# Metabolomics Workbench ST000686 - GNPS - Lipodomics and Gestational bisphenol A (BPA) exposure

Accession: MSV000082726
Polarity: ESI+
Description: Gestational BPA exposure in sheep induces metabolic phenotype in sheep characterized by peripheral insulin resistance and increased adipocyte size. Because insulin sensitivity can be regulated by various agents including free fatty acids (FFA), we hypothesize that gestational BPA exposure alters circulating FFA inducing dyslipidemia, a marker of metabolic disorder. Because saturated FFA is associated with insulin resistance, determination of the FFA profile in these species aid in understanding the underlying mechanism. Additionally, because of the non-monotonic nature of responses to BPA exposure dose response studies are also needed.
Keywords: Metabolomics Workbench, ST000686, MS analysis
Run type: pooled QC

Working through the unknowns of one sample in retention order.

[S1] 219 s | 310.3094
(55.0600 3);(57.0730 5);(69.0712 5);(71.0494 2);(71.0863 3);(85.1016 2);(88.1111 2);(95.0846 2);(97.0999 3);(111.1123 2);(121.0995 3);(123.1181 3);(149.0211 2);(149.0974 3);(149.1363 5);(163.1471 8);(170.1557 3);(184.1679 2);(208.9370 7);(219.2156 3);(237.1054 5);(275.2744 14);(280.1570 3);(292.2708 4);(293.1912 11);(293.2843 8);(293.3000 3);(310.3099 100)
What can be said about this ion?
Likely the lipid FA 20:1 amide (C20H39NO, [M+H]+).

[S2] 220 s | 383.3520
(57.0729 3);(67.0552 13) C5H7+;(71.0901 3);(81.0706 10) C6H9+;(95.0854 4);(97.1025 3);(109.1010 100) C8H13+;(127.1106 31) C8H15O+;(135.1147 3);(137.1313 2);(147.1153 3);(151.1455 2);(218.9442 3);(234.9783 2);(236.9369 4);(239.2343 7);(257.2471 3);(262.9272 3);(285.2553 2);(301.1413 61);(302.1421 3);(322.9914 11);(323.2245 14);(323.2885 6);(333.3185 7);(341.2350 4);(365.3424 19) C24H45O2+ (loss of H2O);(383.3530 80) precursor
Annotation?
Ion formula probably C24H47O3+. Estimated probability 0.81.
Structure candidates for C24H46O3 [M+H]+, most likely first: 0.04 CCC=CCC(O)CCOC(=O)CCCCCCCCCCCCCCC (in silico) | 0.04 4-(oxolan-2-yl)butan-2-yl hexadecanoate, CCCCCCCCCCCCCCCC(=O)OC(C)CCC1CCCO1 | 0.03 CCCCCCCCCCCCCCCC(=O)OC1CCC(C)OC1(C)C (in silico) | 0.89 not listed

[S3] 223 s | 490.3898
(55.0578 2);(83.0867 4) C6H11+;(88.1114 2);(100.1117 52) C6H14N+;(123.1162 1);(179.1093 3);(204.9798 2);(223.1299 1);(323.6594 1);(327.2545 1);(391.2903 3);(473.2888 2);(490.3899 100) precursor
Identity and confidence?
C30H52NO4+; most likely C30H51NO4 as [M+H]+. No structure assigned. Estimated probability 0.86.

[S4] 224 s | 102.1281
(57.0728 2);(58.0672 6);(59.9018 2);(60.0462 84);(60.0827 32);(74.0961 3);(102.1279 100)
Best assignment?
Ion formula probably C6H16N+.

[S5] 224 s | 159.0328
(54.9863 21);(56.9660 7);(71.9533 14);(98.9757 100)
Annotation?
Likely inorganic or metal-containing ion. Estimated probability 0.80.

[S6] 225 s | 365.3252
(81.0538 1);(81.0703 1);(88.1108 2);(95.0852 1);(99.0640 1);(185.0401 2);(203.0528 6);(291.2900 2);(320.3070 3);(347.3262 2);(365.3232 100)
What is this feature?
By mass alone: 88.1108 C5H14N+, 81.0703 C6H9+. No confident formula. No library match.

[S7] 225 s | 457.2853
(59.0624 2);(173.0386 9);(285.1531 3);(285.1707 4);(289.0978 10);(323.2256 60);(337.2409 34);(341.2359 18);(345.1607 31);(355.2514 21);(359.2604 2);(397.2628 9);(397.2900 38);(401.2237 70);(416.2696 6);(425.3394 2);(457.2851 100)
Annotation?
Precursor loses C4H8 to 401.2237, C2H4O2 to 397.2628. Tentative formulas, best first: C30H37N2O2+ (90% of fragment height). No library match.

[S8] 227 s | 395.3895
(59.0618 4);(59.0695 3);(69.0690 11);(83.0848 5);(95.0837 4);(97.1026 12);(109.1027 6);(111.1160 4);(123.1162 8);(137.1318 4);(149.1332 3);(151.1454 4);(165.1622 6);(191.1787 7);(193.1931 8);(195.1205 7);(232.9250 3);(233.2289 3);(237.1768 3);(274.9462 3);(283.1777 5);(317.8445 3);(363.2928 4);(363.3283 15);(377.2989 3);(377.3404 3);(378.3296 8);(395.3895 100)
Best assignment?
Ion formula probably C26H51O2+.

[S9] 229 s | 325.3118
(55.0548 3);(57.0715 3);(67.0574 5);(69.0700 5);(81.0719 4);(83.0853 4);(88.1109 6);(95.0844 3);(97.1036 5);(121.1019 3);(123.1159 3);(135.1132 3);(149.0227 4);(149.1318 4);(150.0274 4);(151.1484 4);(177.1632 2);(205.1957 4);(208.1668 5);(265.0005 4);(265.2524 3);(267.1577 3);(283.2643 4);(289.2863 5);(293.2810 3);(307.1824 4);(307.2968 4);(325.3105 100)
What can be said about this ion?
Ion formula probably C21H41O2+.

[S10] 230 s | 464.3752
(74.0967 86) C4H12N+;(88.1126 7) C5H14N+;(171.1374 8) C10H19O2+;(343.0131 7);(370.3414 5);(404.0164 3);(423.3266 18);(431.0846 4);(446.3696 3);(446.4083 6);(446.8513 2);(447.1116 7);(447.2887 10);(447.3153 3);(447.3556 2);(464.3745 100) precursor
Annotation?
Ion formula probably C28H50NO4+. Likely class: Steroids and steroid derivatives. Estimated probability 0.76.

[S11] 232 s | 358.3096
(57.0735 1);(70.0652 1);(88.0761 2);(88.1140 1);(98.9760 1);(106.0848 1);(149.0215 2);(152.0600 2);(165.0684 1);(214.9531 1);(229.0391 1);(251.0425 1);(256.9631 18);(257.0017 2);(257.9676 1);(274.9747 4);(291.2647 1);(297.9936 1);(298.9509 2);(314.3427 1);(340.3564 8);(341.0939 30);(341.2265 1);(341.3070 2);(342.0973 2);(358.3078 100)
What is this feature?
Ion formula probably C22H41NNaO+. Another ion of the same compound would help confirm this.

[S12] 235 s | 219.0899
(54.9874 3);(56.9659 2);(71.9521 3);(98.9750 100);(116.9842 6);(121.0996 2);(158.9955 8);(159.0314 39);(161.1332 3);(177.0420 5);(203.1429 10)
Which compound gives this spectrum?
Likely metal adduct ion. Estimated probability 0.71.

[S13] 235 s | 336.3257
(59.0604 2);(67.0560 2);(69.0711 2) C5H9+;(81.0694 2);(83.0863 5) C6H11+;(95.0845 4) C7H11+;(109.1022 3) C8H13+;(121.1009 3) C9H13+;(123.1163 4) C9H15+;(128.1052 2);(128.9508 2);(133.1013 3) C10H13+;(135.1160 6) C10H15+;(137.0914 4);(137.1330 2);(147.1140 2);(151.1007 2);(161.1303 3);(184.1684 2);(193.1933 2) C14H25+ (loss of C8H17NO);(205.1942 2) C15H25+ (loss of C7H17NO);(216.9478 6);(226.2110 3);(234.9619 4);(249.2263 3);(301.2894 18) C22H37+ (loss of H2O + NH3);(319.3000 47) C22H39O+ (loss of NH3);(336.3259 100) precursor
What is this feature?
Ion formula probably C22H42NO+. This scan alone may not settle the call. Estimated probability 0.86.

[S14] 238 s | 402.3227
(59.0612 1);(81.0767 1);(88.1121 3) C5H14N+;(95.0865 1);(109.1010 1);(113.0589 2) C6H9O2+;(156.9603 1);(157.0935 1);(172.9406 1);(179.1065 3) C11H15O2+;(184.0723 1);(247.1313 1);(283.2621 21) C18H35O2+ (loss of C4H9NO3);(301.1397 4);(303.2666 1);(340.3558 6);(341.0940 2);(342.0987 4);(342.9559 2);(353.3033 3);(361.3062 1);(367.2868 4) C22H39O4+ (loss of H2O + NH3);(367.3159 1);(384.3716 1);(385.2044 5);(385.2935 30) C22H41O5+ (loss of NH3);(385.3260 4);(402.3207 100) precursor
What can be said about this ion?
Ion formula probably C22H44NO5+. Estimated probability 0.69.

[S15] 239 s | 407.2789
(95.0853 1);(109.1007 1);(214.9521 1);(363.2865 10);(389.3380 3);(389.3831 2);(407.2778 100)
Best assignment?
Precursor loses CO2 to 363.2865. Tentative formulas, best first: C24H39O5+ (53% of fragment height). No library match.

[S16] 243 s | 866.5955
(184.0721 21) C5H15NO4P+;(683.5213 1);(738.5121 2);(740.4863 1);(830.5709 43) C48H81NO8P+ (loss of 2 H2O);(848.5819 42) C48H83NO9P+ (loss of H2O);(866.5921 100) precursor
What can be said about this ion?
A weak lead: PC 40:6;O2, C48H84NO10P, [M+H]+. Estimated probability 0.59.

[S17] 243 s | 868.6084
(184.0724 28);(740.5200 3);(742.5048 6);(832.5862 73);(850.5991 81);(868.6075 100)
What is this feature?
Precursor loses H2O to 850.5991, 2 H2O to 832.5862. No confident formula. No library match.

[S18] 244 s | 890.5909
(707.5242 12);(831.5168 15) C45H77NaO10P+ (loss of C3H9N);(887.7351 1);(890.5889 100) precursor
Annotation?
C48H86NNaO10P+; most likely C48H86NO10P as [M+Na]+. No structure assigned. Likely class: Glycerophospholipids. Estimated probability 0.78.
Structure candidates for C48H86NO10P [M+Na]+, most likely first: 0.22 PC(20:0/PGJ2), CCCCCCCCCCCCCCCCCCCC(=O)OCC(COP(=O)([O-])OCC[N+](C)(C)C)OC(=O)CCCC=CCC1C=CC(=O)C1C=CC(O)CCCCC | 0.07 CCCCCC=CCC1OC1CCCCCCCC(=O)OCC(COP(=O)([O-])OCC[N+](C)(C)C)OC(=O)CCCCCCCCCCc1oc(CCCCC)c(C)c1C | 0.06 CCCCCC=CCC1OC1CCCCCCCC(=O)OC(COC(=O)CCCCCCCCCCc1oc(CCCCC)c(C)c1C)COP(=O)([O-])OCC[N+](C)(C)C | 0.65 not listed

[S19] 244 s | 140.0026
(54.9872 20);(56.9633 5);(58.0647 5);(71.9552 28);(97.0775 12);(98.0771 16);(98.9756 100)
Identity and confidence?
Likely inorganic or metal-containing ion. Estimated probability 0.80.
